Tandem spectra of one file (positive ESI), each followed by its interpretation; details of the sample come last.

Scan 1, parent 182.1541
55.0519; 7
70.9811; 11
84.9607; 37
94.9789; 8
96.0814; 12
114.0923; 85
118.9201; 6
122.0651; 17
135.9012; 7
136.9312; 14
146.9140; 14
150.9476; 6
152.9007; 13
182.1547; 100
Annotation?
Likely formula C11H19NO ([M+H]+, ion C11H20NO+). RT 748 s.

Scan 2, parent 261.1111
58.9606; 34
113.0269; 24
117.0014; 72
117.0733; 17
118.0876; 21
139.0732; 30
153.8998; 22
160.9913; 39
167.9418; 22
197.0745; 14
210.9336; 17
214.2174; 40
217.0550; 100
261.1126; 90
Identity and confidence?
No confident match or formula. RT 752 s.

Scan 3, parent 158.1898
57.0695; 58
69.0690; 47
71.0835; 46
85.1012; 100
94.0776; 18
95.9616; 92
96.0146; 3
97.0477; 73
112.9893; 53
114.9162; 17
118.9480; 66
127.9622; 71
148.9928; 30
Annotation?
No confident match or formula. RT 756 s.

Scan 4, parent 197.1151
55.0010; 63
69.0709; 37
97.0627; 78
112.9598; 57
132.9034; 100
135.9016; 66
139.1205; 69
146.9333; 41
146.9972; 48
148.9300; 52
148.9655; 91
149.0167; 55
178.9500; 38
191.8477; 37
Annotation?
Not annotated. RT 758 s.

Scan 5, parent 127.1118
55.0528; 12 (C4H7+ (loss of C4H8O))
57.0696; 23 (C4H9+ (loss of C4H6O))
67.0542; 100 (C5H7+ (loss of C3H8O))
69.0689; 43 (C5H9+ (loss of C3H6O))
75.0022; 24
76.9982; 27
79.0112; 15
81.0695; 15 (C6H9+ (loss of C2H6O))
82.9602; 12
84.9601; 7
85.9746; 10
93.0009; 8
95.0081; 18
109.1009; 41 (C8H13+ (loss of H2O))
What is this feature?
Likely formula C8H14O ([M+H]+, ion C8H15O+). Class: Organooxygen compounds. RT 762 s.
Chance of each structure for C8H14O [M+H]+: sulcatone, CC(=O)CCC=C(C)C, p=11% | 5-Octen-2-one, CCC=CCCC(C)=O, p=7% | 3,3-dimethylcyclohexan-1-one, CC1(C)CCCC(=O)C1, p=4% | 5-Methyl-5-hepten-2-one, CC=C(C)CCC(C)=O, p=3% | something else, p=75%

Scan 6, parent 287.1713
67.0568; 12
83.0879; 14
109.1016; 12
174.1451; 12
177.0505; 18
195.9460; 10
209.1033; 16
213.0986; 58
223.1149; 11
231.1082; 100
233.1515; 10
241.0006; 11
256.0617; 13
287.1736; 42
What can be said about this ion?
Losses from the precursor: C4H8 to 231.1082. RT 763 s.

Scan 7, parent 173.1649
57.0699; 100 (C4H9+ (loss of C5H12N2O))
64.9762; 4
74.0964; 10 (C4H12N+ (loss of C5H9NO))
76.9258; 7
84.9589; 11
111.9357; 9
116.9351; 7
117.1028; 4 (C5H13N2O+ (loss of C4H8))
124.9636; 6
127.9536; 7
130.1586; 57 (C8H20N+ (loss of HNCO))
138.9145; 5
156.1361; 9
173.1653; 36 (C9H21N2O+ (precursor))
Best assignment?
Likely formula C9H20N2O ([M+H]+, ion C9H21N2O+). This scan alone may not settle the call. RT 763 s.
Chance of each structure for C9H20N2O [M+H]+: N,N'-Dibutylurea, CCCCNC(=O)NCCCC, p=11% | something else, p=89%

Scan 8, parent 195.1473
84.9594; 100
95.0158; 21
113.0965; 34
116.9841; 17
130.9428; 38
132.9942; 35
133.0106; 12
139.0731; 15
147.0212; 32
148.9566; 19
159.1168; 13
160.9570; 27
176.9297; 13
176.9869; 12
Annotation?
The ion is C9H20N2NaO+. This ion alone may not settle the call. Some main peaks are unassigned, so the spectrum may be mixed. RT 764 s.

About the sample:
Acquired on: 6545 Q-TOF LC/MS
Run type: blank
Title: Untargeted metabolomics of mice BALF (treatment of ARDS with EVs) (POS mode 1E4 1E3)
